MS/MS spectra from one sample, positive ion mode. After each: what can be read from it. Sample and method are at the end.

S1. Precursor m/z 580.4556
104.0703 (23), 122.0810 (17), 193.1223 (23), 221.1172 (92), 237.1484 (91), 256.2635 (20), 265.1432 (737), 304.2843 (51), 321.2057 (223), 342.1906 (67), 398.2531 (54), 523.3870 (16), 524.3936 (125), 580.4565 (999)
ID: Tentative composition C34H62NO6+. A better scan would help confirm this. RT = 9.5 min.
Annotated peaks: m/z 580.4565 C34H62NO6+ precursor; m/z 524.3936 C30H54NO6+ loss of C4H8; m/z 398.2531 C21H36NO6+; m/z 342.1906 C17H28NO6+; m/z 321.2057 C19H29O4+; m/z 304.2843 C17H38NO3+; m/z 265.1432 C15H21O4+; m/z 237.1484 C14H21O3+; m/z 221.1172 C13H17O3+

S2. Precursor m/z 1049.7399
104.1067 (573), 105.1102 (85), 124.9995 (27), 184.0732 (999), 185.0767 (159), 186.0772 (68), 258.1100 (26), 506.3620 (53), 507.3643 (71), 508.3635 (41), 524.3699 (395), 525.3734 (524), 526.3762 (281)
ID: Tentative composition C52H109N2O14P2+. The selected precursor is its M+2 isotope peak. RT = 9.1 min

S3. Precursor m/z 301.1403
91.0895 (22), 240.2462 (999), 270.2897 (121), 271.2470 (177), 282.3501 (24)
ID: Tentative composition C16H22NaO4+. A better scan would help confirm this. Much of the strong signal is not assigned to this ion. RT = 9.4 min

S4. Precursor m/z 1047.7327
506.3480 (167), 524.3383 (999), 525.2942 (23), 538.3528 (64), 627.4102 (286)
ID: Ion formula C52H109N2O14P2+; adduct and structure open. A better scan would help confirm this. Much of the strong signal is not assigned to this ion. RT = 9.0 min

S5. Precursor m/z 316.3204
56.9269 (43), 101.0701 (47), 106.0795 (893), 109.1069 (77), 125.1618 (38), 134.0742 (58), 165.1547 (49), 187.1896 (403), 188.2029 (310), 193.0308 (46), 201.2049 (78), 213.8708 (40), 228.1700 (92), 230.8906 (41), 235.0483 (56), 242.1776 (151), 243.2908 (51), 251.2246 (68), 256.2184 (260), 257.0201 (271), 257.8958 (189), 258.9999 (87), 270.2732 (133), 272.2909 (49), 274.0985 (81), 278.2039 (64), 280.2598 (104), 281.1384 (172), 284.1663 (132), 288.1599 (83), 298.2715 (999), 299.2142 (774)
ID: Tentative composition C19H42NO2+. RT = 9.6 min

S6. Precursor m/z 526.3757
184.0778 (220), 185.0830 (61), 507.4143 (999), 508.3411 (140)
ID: Tentative composition C26H55NO7P+. The selected precursor is its M+2 isotope peak. RT = 9.0 min

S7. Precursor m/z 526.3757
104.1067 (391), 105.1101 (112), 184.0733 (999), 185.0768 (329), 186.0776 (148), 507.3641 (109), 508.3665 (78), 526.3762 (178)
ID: Ion formula C26H55NO7P+; adduct and structure open. Likely class: Glycerophospholipids. The selected precursor is its M+2 isotope peak. RT = 9.0 min

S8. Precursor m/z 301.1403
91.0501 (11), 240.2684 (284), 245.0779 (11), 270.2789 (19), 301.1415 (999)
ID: Tentative composition C16H22NaO4+. RT = 9.4 min

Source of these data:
Sample origin: Homo sapiens
Study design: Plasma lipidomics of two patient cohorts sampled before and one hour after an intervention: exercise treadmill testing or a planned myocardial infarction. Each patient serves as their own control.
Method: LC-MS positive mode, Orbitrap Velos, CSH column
Material: plasma
Extract: modified Folch chloroform/methanol
Study: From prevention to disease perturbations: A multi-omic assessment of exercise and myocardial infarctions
